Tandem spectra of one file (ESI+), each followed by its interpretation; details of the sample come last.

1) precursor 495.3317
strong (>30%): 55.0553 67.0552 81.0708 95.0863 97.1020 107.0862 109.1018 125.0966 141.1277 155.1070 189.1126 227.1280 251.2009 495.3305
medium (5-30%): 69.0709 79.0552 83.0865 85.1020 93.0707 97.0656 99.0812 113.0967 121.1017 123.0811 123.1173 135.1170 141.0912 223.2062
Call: Tentative composition C28H47O7+. Retention 556 s.
Fragment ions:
m/z 495.3305 precursor
m/z 223.2062 C15H27O+
m/z 189.1126 C9H17O4+
m/z 155.1070 C9H15O2+
m/z 141.1277 C9H17O+
m/z 141.0912 C8H13O2+
m/z 113.0967 C7H13O+
m/z 109.1018 C8H13+
m/z 107.0862 C8H11+
m/z 99.0812 C6H11O+
m/z 97.1020 C7H13+
m/z 97.0656 C6H9O+
m/z 95.0863 C7H11+
m/z 93.0707 C7H9+
m/z 85.1020 C6H13+
m/z 83.0865 C6H11+
m/z 81.0708 C6H9+
m/z 79.0552 C6H7+
m/z 69.0709 C5H9+
m/z 67.0552 C5H7+
m/z 55.0553 C4H7+

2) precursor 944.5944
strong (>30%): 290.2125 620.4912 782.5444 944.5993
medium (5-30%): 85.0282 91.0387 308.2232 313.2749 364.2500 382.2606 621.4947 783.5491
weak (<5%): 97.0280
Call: Mass differences fit C6H10O5 to 782.5444, C12H20O10 to 620.4912. No confident formula. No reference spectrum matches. Retention 563 s.

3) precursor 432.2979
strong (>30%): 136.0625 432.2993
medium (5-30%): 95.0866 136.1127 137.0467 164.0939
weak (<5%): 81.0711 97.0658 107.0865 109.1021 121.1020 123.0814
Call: C23H38N5O3+; most likely C23H37N5O3 as [M+H]+. No structure assigned. Retention 559 s.
Fragment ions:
m/z 432.2993 precursor
m/z 164.0939 C7H10N5+
m/z 137.0467 C5H5N4O+
m/z 136.1127 C9H14N+
m/z 136.0625 C5H6N5+
m/z 109.1021 C8H13+
m/z 107.0865 C8H11+
m/z 97.0658 C6H9O+
m/z 95.0866 C7H11+
m/z 81.0711 C6H9+
Chance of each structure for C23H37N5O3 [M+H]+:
O=C(O)CCCCCCCCCCCCCCCCC(=O)Nc1ncnc2nc[nH]c12 (in silico) (0.14)
10-(6-aminopurin-9-yl)-8-oxooctadecanoic acid, CCCCCCCCC(CC(=O)CCCCCCC(=O)O)n1cnc2c(N)ncnc21 (0.11)
9-(6-aminopurin-9-yl)-8-oxooctadecanoic acid, CCCCCCCCCC(C(=O)CCCCCCC(=O)O)n1cnc2c(N)ncnc21 (0.07)
not listed (0.68)

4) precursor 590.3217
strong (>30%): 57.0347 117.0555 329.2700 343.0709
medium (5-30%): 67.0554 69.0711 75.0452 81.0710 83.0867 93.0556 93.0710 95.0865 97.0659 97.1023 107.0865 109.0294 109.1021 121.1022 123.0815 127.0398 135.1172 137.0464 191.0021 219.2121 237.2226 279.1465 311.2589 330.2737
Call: C25H52NO12S+; most likely C25H48O12S as [M+NH4]+. No structure assigned. Retention 559 s.
Fragment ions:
m/z 329.2700 C19H37O4+
m/z 311.2589 C19H35O3+
m/z 279.1465 C12H23O7+
m/z 237.2226 C16H29O+
m/z 219.2121 C16H27+
m/z 191.0021 C6H7O5S+
m/z 127.0398 C6H7O3+
m/z 117.0555 C5H9O3+
m/z 109.1021 C8H13+
m/z 109.0294 C6H5O2+
m/z 107.0865 C8H11+
m/z 97.1023 C7H13+
m/z 97.0659 C6H9O+
m/z 95.0865 C7H11+
m/z 93.0710 C7H9+
m/z 93.0556 C3H9O3+
m/z 83.0867 C6H11+
m/z 81.0710 C6H9+
m/z 75.0452 C3H7O2+
m/z 69.0711 C5H9+
m/z 67.0554 C5H7+
m/z 57.0347 C3H5O+

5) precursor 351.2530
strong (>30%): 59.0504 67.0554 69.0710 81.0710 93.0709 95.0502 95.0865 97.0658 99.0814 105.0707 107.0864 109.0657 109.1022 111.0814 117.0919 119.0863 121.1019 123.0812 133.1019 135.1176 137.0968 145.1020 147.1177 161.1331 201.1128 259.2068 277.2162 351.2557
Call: C21H35O4+; most likely C21H34O4 as [M+H]+. No structure assigned. Retention 562 s.
Fragment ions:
m/z 351.2557 precursor
m/z 259.2068 C18H27O+ loss of C3H8O3
m/z 201.1128 C10H17O4+
m/z 161.1331 C12H17+
m/z 147.1177 C11H15+
m/z 145.1020 C11H13+
m/z 119.0863 C9H11+
m/z 117.0919 C6H13O2+
m/z 111.0814 C7H11O+
m/z 109.1022 C8H13+
m/z 109.0657 C7H9O+
m/z 107.0864 C8H11+
m/z 105.0707 C8H9+
m/z 99.0814 C6H11O+
m/z 97.0658 C6H9O+
m/z 95.0865 C7H11+
m/z 95.0502 C6H7O+
m/z 93.0709 C7H9+
m/z 81.0710 C6H9+
m/z 69.0710 C5H9+
m/z 67.0554 C5H7+
m/z 59.0504 C3H7O+

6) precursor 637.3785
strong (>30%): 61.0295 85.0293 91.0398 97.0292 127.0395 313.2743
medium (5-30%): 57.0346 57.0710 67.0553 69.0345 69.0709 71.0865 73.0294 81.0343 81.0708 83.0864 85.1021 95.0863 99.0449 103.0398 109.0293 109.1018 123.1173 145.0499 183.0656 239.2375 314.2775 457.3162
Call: Ion formula C31H57O13+; adduct and structure open. Retention 556 s.
Fragment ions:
m/z 183.0656 C9H11O4+
m/z 145.0499 C6H9O4+
m/z 127.0395 C6H7O3+
m/z 109.1018 C8H13+
m/z 109.0293 C6H5O2+
m/z 103.0398 C4H7O3+
m/z 99.0449 C5H7O2+
m/z 97.0292 C5H5O2+
m/z 95.0863 C7H11+
m/z 91.0398 C3H7O3+
m/z 85.1021 C6H13+
m/z 85.0293 C4H5O2+
m/z 83.0864 C6H11+
m/z 81.0708 C6H9+
m/z 81.0343 C5H5O+
m/z 73.0294 C3H5O2+
m/z 71.0865 C5H11+
m/z 69.0709 C5H9+
m/z 69.0345 C4H5O+
m/z 67.0553 C5H7+
m/z 61.0295 C2H5O2+
m/z 57.0710 C4H9+
m/z 57.0346 C3H5O+

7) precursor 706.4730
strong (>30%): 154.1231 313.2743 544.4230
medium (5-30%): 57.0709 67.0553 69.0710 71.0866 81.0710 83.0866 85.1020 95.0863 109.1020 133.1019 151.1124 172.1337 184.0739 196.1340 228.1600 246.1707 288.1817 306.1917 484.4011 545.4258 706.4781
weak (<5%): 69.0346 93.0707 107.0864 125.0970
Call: C36H68NO12+; most likely C36H67NO12 as [M+H]+. No structure assigned. Retention 553 s.
Fragment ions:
m/z 706.4781 precursor
m/z 544.4230 C30H58NO7+
m/z 484.4011 C28H54NO5+
m/z 288.1817 C14H26NO5+
m/z 246.1707 C12H24NO4+
m/z 228.1600 C12H22NO3+
m/z 196.1340 C11H18NO2+
m/z 184.0739 C9H12O4+•
m/z 172.1337 C9H18NO2+
m/z 154.1231 C9H16NO+
m/z 151.1124 C10H15O+
m/z 109.1020 C8H13+
m/z 107.0864 C8H11+
m/z 95.0863 C7H11+
m/z 93.0707 C7H9+
m/z 85.1020 C6H13+
m/z 83.0866 C6H11+
m/z 81.0710 C6H9+
m/z 71.0866 C5H11+
m/z 69.0710 C5H9+
m/z 69.0346 C4H5O+
m/z 67.0553 C5H7+
m/z 57.0709 C4H9+

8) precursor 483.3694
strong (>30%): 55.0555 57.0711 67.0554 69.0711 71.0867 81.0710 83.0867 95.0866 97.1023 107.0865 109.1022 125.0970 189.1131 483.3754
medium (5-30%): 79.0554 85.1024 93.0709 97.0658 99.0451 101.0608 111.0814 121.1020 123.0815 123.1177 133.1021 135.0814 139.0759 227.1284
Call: Small ions: 135.0814 C9H11O+, 111.0814 C7H11O+, 109.1022 C8H13+, 107.0865 C8H11+, 101.0608 C5H9O2+, 99.0451 C5H7O2+, 97.1023 C7H13+, 97.0658 C6H9O+, 95.0866 C7H11+, 93.0709 C7H9+, 85.1024 C6H13+, 83.0867 C6H11+, 81.0710 C6H9+, 79.0554 C6H7+. Tentative formulas, best first: C28H51O6+ (score 0.26, explains 74%). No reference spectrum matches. Retention 560 s.

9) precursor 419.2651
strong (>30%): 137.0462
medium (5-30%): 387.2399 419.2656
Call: C22H35N4O4+; most likely C22H34N4O4 as [M+H]+. No structure assigned. Retention 555 s.
Fragment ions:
m/z 419.2656 precursor
m/z 137.0462 C5H5N4O+

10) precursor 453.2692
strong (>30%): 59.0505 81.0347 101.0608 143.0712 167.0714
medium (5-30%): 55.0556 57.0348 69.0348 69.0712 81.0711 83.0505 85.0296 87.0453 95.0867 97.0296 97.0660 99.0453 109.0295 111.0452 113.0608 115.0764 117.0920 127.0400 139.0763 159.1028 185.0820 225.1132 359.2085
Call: C21H41O10+; most likely C21H40O10 as [M+H]+. No structure assigned. Retention 557 s.
Fragment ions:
m/z 359.2085 C18H31O7+ loss of C3H10O3
m/z 225.1132 C12H17O4+
m/z 185.0820 C9H13O4+
m/z 167.0714 C9H11O3+
m/z 159.1028 C8H15O3+
m/z 143.0712 C7H11O3+
m/z 139.0763 C8H11O2+
m/z 127.0400 C6H7O3+
m/z 117.0920 C6H13O2+
m/z 115.0764 C6H11O2+
m/z 113.0608 C6H9O2+
m/z 111.0452 C6H7O2+
m/z 109.0295 C6H5O2+
m/z 101.0608 C5H9O2+
m/z 99.0453 C5H7O2+
m/z 97.0660 C6H9O+
m/z 97.0296 C5H5O2+
m/z 95.0867 C7H11+
m/z 87.0453 C4H7O2+
m/z 85.0296 C4H5O2+
m/z 83.0505 C5H7O+
m/z 81.0711 C6H9+
m/z 81.0347 C5H5O+
m/z 69.0712 C5H9+
m/z 69.0348 C4H5O+
m/z 59.0505 C3H7O+
m/z 57.0348 C3H5O+
m/z 55.0556 C4H7+

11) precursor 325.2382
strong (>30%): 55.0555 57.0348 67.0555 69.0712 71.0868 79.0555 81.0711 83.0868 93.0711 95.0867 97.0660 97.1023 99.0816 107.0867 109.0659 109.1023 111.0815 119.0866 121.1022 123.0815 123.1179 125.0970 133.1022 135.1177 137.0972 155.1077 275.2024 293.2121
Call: Ion formula C19H33O4+; adduct and structure open. This scan alone may not settle the call. Retention 557 s.
Fragment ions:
m/z 293.2121 C18H29O3+ loss of CH4O
m/z 275.2024 C18H27O2+ loss of CH6O2
m/z 155.1077 C9H15O2+
m/z 119.0866 C9H11+
m/z 111.0815 C7H11O+
m/z 109.1023 C8H13+
m/z 109.0659 C7H9O+
m/z 107.0867 C8H11+
m/z 99.0816 C6H11O+
m/z 97.1023 C7H13+
m/z 97.0660 C6H9O+
m/z 95.0867 C7H11+
m/z 93.0711 C7H9+
m/z 83.0868 C6H11+
m/z 81.0711 C6H9+
m/z 79.0555 C6H7+
m/z 71.0868 C5H11+
m/z 69.0712 C5H9+
m/z 67.0555 C5H7+
m/z 57.0348 C3H5O+
m/z 55.0555 C4H7+

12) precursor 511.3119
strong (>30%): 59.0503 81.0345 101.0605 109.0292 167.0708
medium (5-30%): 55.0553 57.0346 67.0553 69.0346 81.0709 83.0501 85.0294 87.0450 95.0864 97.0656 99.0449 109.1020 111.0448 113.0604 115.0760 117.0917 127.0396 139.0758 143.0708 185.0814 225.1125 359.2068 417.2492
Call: Tentative composition C24H47O11+. Retention 550 s.
Fragment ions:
m/z 185.0814 C9H13O4+
m/z 167.0708 C9H11O3+
m/z 143.0708 C7H11O3+
m/z 139.0758 C8H11O2+
m/z 127.0396 C6H7O3+
m/z 117.0917 C6H13O2+
m/z 115.0760 C6H11O2+
m/z 113.0604 C6H9O2+
m/z 111.0448 C6H7O2+
m/z 109.1020 C8H13+
m/z 109.0292 C6H5O2+
m/z 101.0605 C5H9O2+
m/z 99.0449 C5H7O2+
m/z 97.0656 C6H9O+
m/z 95.0864 C7H11+
m/z 87.0450 C4H7O2+
m/z 85.0294 C4H5O2+
m/z 83.0501 C5H7O+
m/z 81.0709 C6H9+
m/z 81.0345 C5H5O+
m/z 69.0346 C4H5O+
m/z 67.0553 C5H7+
m/z 59.0503 C3H7O+
m/z 57.0346 C3H5O+
m/z 55.0553 C4H7+

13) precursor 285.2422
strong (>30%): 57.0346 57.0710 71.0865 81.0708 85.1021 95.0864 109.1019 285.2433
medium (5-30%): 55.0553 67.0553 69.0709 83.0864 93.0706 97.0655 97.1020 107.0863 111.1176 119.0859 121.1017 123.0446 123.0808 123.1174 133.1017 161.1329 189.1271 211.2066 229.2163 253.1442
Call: Tentatively the lipid MG 14:0 (C17H34O4, [M+H-H2O]+). Retention 555 s.
Fragment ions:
m/z 285.2433 precursor
m/z 211.2066 C14H27O+ loss of C3H6O2
m/z 119.0859 C9H11+
m/z 111.1176 C8H15+
m/z 109.1019 C8H13+
m/z 107.0863 C8H11+
m/z 97.1020 C7H13+
m/z 97.0655 C6H9O+
m/z 95.0864 C7H11+
m/z 93.0706 C7H9+
m/z 85.1021 C6H13+
m/z 83.0864 C6H11+
m/z 81.0708 C6H9+
m/z 71.0865 C5H11+
m/z 69.0709 C5H9+
m/z 67.0553 C5H7+
m/z 57.0710 C4H9+
m/z 57.0346 C3H5O+
m/z 55.0553 C4H7+

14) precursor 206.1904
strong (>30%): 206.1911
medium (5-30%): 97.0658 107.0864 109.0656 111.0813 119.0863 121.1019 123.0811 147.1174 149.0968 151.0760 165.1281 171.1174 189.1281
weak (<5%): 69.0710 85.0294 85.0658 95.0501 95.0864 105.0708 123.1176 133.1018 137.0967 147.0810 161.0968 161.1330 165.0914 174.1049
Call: Tentative composition C14H24N+. Retention 569 s.

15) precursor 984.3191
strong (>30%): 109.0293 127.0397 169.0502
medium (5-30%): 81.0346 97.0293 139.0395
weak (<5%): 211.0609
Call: Tentatively CC(=O)OCC1OC(OC2C(OC(C)=O)C(COC(C)=O)OC(OC3C(OC(C)=O)OC(COC(C)=O)C(OC(C)=O)C3OC(C)=O)C2OC(C)=O)C(OC(C)=O)C(OC(C)=O)C1OC(C)=O or a related isomer (C40H54O27, [M+NH4]+). Class: Organooxygen compounds. Retention 568 s.
Fragment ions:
m/z 211.0609 C10H11O5+
m/z 169.0502 C8H9O4+
m/z 139.0395 C7H7O3+
m/z 127.0397 C6H7O3+
m/z 109.0293 C6H5O2+
m/z 97.0293 C5H5O2+
m/z 81.0346 C5H5O+

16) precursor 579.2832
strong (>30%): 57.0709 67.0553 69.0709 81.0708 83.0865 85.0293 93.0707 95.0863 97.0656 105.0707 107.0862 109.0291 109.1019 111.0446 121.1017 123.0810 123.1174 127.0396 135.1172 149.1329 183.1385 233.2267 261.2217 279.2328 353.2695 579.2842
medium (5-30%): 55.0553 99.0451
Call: Tentatively the lipid SQMG 16:0 (C25H48O11S, [M+Na]+). Another ion of the same compound would help confirm this. Retention 554 s.
Fragment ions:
m/z 579.2842 precursor
m/z 353.2695 C19H38NaO4+
m/z 279.2328 C18H31O2+
m/z 261.2217 C16H30NaO+
m/z 183.1385 C11H19O2+
m/z 149.1329 C11H17+
m/z 127.0396 C6H7O3+
m/z 111.0446 C6H7O2+
m/z 109.1019 C8H13+
m/z 109.0291 C6H5O2+
m/z 107.0862 C8H11+
m/z 105.0707 C8H9+
m/z 99.0451 C5H7O2+
m/z 97.0656 C6H9O+
m/z 95.0863 C7H11+
m/z 93.0707 C7H9+
m/z 85.0293 C4H5O2+
m/z 83.0865 C6H11+
m/z 81.0708 C6H9+
m/z 69.0709 C5H9+
m/z 67.0553 C5H7+
m/z 57.0709 C4H9+
m/z 55.0553 C4H7+

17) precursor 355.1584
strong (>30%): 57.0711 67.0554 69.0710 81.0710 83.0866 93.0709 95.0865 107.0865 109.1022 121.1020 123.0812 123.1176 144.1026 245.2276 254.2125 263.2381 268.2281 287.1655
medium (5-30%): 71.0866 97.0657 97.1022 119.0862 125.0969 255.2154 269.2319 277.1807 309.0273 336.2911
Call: Small ions: 144.1026 C7H14NO2+, 119.0862 C9H11+, 109.1022 C8H13+, 107.0865 C8H11+, 97.1022 C7H13+, 97.0657 C6H9O+, 95.0865 C7H11+, 93.0709 C7H9+, 83.0866 C6H11+, 81.0710 C6H9+, 71.0866 C5H11+, 69.0710 C5H9+. No confident formula. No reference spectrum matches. Retention 565 s.

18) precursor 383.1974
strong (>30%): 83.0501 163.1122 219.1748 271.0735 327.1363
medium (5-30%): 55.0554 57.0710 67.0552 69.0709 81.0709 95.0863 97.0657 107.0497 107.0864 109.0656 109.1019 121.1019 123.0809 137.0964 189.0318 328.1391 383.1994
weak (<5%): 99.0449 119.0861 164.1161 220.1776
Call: Mass differences fit C4H8 to 327.1363. Small ions: 109.1019 C8H13+, 109.0656 C7H9O+, 107.0864 C8H11+, 107.0497 C7H7O+, 97.0657 C6H9O+, 95.0863 C7H11+, 83.0501 C5H7O+, 81.0709 C6H9+, 69.0709 C5H9+, 67.0552 C5H7+, 57.0710 C4H9+. Tentative formulas, best first: C22H27N2O4+ (score 0.09, explains 81%). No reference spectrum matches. Retention 556 s.

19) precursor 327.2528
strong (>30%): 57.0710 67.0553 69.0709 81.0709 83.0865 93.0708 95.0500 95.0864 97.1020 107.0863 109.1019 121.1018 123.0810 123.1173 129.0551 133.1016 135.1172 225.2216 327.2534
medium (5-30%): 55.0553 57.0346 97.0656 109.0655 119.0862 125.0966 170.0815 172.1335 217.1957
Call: Tentatively the lipid MG 16:2 (C19H34O4, [M+H]+). Retention 553 s.
Fragment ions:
m/z 327.2534 precursor
m/z 217.1957 C16H25+
m/z 129.0551 C6H9O3+
m/z 119.0862 C9H11+
m/z 109.1019 C8H13+
m/z 109.0655 C7H9O+
m/z 107.0863 C8H11+
m/z 97.1020 C7H13+
m/z 97.0656 C6H9O+
m/z 95.0864 C7H11+
m/z 95.0500 C6H7O+
m/z 93.0708 C7H9+
m/z 83.0865 C6H11+
m/z 81.0709 C6H9+
m/z 69.0709 C5H9+
m/z 67.0553 C5H7+
m/z 57.0710 C4H9+
m/z 57.0346 C3H5O+
m/z 55.0553 C4H7+

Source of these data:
Source given for the study: environmental samples
Preparation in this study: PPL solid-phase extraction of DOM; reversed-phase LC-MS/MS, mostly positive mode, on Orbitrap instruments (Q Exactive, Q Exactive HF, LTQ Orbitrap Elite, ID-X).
Extract: PPL solid-phase extraction
Method: laboratory 12
Material: algae extract
Dataset: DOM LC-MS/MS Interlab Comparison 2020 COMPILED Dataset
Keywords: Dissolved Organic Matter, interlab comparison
